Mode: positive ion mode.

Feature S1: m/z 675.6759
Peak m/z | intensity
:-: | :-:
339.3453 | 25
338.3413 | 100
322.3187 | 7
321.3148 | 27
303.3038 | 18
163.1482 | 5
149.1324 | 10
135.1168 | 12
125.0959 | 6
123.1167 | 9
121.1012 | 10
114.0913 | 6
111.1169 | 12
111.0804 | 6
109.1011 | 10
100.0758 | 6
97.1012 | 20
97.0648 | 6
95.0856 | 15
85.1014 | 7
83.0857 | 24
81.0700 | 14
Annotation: Tentatively the lipid FA 22:1 amide (C22H43NO, [2M+H]+). This ion alone may not settle the call. Retention 752 s.
Assigned peaks: 338.3413 C22H44NO+; 321.3148 C22H41O+; 303.3038 C22H39+; 163.1482 C12H19+; 149.1324 C11H17+; 135.1168 C10H15+; 125.0959 C8H13O+; 123.1167 C9H15+; 121.1012 C9H13+; 114.0913 C6H12NO+; 111.1169 C8H15+; 111.0804 C7H11O+; 109.1011 C8H13+; 100.0758 C5H10NO+; 97.1012 C7H13+; 97.0648 C6H9O+; 95.0856 C7H11+; 85.1014 C6H13+; 83.0857 C6H11+; 81.0700 C6H9+

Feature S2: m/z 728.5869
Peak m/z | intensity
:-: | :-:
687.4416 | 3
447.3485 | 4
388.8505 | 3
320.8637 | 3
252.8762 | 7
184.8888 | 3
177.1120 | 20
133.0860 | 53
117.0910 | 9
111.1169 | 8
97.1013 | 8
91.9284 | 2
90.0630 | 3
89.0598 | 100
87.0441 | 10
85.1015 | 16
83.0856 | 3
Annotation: [M+NH4]+ of C38H78O11; a weak lead is CCCCCCCCCCCCCCCCCCOCCOCCOCCOCCOCCOCCOCCOCCOCCOCCO or something close to it. Likely class: Organooxygen compounds. Retention 752 s.
Structure candidates for C38H78O11 [M+NH4]+, most likely first: CCCCCCCCCCCCCCCCCCOCCOCCOCCOCCOCCOCCOCCOCCOCCOCCO (0.52); not listed (0.48)
Assigned peaks: 117.0910 C6H13O2+; 111.1169 C8H15+; 97.1013 C7H13+; 87.0441 C4H7O2+; 85.1015 C6H13+

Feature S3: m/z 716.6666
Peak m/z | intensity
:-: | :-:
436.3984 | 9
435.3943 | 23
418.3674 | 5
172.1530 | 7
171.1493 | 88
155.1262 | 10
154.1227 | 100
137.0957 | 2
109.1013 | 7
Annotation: Fragments with one fitting formula: 171.1493 C9H19N2O+, 154.1227 C9H16NO+, 109.1013 C8H13+. Ranked ion formulas (unconfirmed): C45H86N3O3+ (75% of fragment height). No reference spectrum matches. Retention 754 s.

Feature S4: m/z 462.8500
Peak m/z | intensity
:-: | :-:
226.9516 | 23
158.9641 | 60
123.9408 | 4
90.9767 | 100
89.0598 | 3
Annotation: Likely salt cluster ion: C4H8O10Cl2Na6K+. Retention 750 s.

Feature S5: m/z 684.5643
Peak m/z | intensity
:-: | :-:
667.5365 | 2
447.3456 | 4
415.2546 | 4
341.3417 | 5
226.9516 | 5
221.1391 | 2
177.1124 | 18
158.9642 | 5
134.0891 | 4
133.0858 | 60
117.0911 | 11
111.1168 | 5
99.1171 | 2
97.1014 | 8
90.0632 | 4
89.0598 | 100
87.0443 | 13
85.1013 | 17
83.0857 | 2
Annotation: [M+NH4]+ of C36H74O10; a weak lead is CCCCCCCCCCCCCCCCCCOCCOCCOCCOCCOCCOCCOCCOCCOCCO or something close to it. Likely class: Organooxygen compounds. Retention 753 s.
Structure candidates for C36H74O10 [M+NH4]+, most likely first: CCCCCCCCCCCCCCCCCCOCCOCCOCCOCCOCCOCCOCCOCCOCCO (0.53); not listed (0.47)
Assigned peaks: 341.3417 C22H45O2+; 117.0911 C6H13O2+; 111.1168 C8H15+; 97.1014 C7H13+; 87.0443 C4H7O2+; 85.1013 C6H13+

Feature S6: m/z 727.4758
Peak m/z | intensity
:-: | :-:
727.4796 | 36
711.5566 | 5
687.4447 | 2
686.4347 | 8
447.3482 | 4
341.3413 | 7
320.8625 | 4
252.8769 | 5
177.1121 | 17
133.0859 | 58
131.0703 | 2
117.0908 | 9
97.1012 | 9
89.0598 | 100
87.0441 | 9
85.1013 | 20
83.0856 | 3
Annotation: Fragments with one fitting formula: 133.0859 C6H13O3+, 117.0908 C6H13O2+, 97.1012 C7H13+, 89.0598 C4H9O2+, 87.0441 C4H7O2+, 85.1013 C6H13+. Commonly read as 133.0859 (polyethylene glycol unit), 89.0598 (polyethylene glycol unit), though other structures fit. Ranked ion formulas (unconfirmed): C41H68NaO9+ (87% of fragment height); C43H67O9+ (82% of fragment height). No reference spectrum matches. Retention 751 s.

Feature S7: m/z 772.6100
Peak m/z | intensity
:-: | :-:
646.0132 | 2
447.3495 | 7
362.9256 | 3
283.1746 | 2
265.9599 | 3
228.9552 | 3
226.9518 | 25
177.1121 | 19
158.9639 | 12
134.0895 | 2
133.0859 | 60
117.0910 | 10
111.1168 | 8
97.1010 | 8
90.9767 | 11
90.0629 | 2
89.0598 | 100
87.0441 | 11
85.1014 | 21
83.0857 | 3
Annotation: [M+NH4]+ of C40H82O12; probably CCCCCCCCCCCCCCCCCCOCCOCCOCCOCCOCCOCCOCCOCCOCCOCCOCCO or a near isomer. Likely class: Organooxygen compounds. Retention 751 s.
Structure candidates for C40H82O12 [M+NH4]+, most likely first: CCCCCCCCCCCCCCCCCCOCCOCCOCCOCCOCCOCCOCCOCCOCCOCCOCCO (0.72); not listed (0.28)
Assigned peaks: 177.1121 C8H17O4+; 133.0859 C6H13O3+; 117.0910 C6H13O2+; 111.1168 C8H15+; 97.1010 C7H13+; 89.0598 C4H9O2+; 87.0441 C4H7O2+; 85.1014 C6H13+

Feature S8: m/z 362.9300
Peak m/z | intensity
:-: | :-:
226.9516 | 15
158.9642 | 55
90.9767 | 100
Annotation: Likely salt cluster ion: C2H9O10SNa6+. Retention 753 s.

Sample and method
Acquired on: Q Exactive
Method: positive mode
Run type: blank
Dataset: Marine DOM Hawaii K-Bay Survey
